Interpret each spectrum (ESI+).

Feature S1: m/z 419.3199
mz 95.087 intens 0.10 "C7H11+",
mz 109.102 intens 0.16 "C8H13+",
mz 149.025 intens 1.00 "C8H5O3+",
mz 183.994 intens 0.09,
mz 194.806 intens 0.10,
mz 230.132 intens 0.10,
mz 266.273 intens 0.09,
mz 352.058 intens 0.11,
mz 372.774 intens 0.10,
mz 406.927 intens 0.13
Call: Ion C26H43O4+, likely [M+H]+ of C26H42O4; structure open. Likely class: Benzene and substituted derivatives. Confidence 0.70. RT 4145 s.
Possible structures for C26H42O4 [M+H]+ (probability): Diisononyl phthalate, CC(C)CCCCCCOC(=O)c1ccccc1C(=O)OCCCCCCC(C)C (15%); Octyl decyl phthalate, CCCCCCCCCCOC(=O)c1ccccc1C(=O)OCCCCCCCC (4%); 1-O-dodecyl 2-O-(4-methylpentyl) benzene-1,2-dicarboxylate, CCCCCCCCCCCCOC(=O)c1ccccc1C(=O)OCCCC(C)C (3%); Dinonyl phthalate, CCCCCCCCCOC(=O)c1ccccc1C(=O)OCCCCCCCCC (3%); not listed (75%)

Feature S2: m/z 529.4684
mz 147.045 intens 0.18 "C9H7O2+",
mz 165.056 intens 1.00 "C9H9O3+",
mz 203.109 intens 0.19 "C13H15O2+",
mz 219.176 intens 0.03,
mz 221.119 intens 0.81 "C13H17O3+",
mz 235.171 intens 0.04,
mz 259.172 intens 0.46 "C17H23O2+",
mz 277.182 intens 0.04,
mz 300.913 intens 0.03,
mz 487.456 intens 0.02
Call: [M+H]+ of C35H60O3; a weak lead is CCCCCCCCCCCCCCCCCCOC(=O)C=Cc1cc(C(C)(C)C)c(O)c(C(C)(C)C)c1 or something close to it. Likely class: Fatty Acyls. Confidence 0.70. RT 4126 s.
Possible structures for C35H60O3 [M+H]+ (probability): CCCCCCCCCCCCCCCCCCOC(=O)C=Cc1cc(C(C)(C)C)c(O)c(C(C)(C)C)c1 (70%); not listed (30%)

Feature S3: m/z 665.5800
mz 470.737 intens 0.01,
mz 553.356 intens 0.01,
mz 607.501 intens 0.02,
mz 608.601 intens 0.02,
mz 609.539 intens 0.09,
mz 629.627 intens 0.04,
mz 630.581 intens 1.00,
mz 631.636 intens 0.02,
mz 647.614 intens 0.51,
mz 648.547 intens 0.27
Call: Reads as inorganic or metal-containing ion. Confidence 0.65. RT 4142 s.

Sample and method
Species: Mus musculus
Acquired on: LTQ Orbitrap Velos
Study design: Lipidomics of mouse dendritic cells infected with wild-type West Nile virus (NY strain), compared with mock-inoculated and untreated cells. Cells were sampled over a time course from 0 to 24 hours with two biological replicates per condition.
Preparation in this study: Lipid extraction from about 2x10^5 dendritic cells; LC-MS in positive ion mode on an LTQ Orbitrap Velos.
Material: dendritic cells
Treatment: West Nile virus wild type (WNV-NY)
Time: 4 h
Method: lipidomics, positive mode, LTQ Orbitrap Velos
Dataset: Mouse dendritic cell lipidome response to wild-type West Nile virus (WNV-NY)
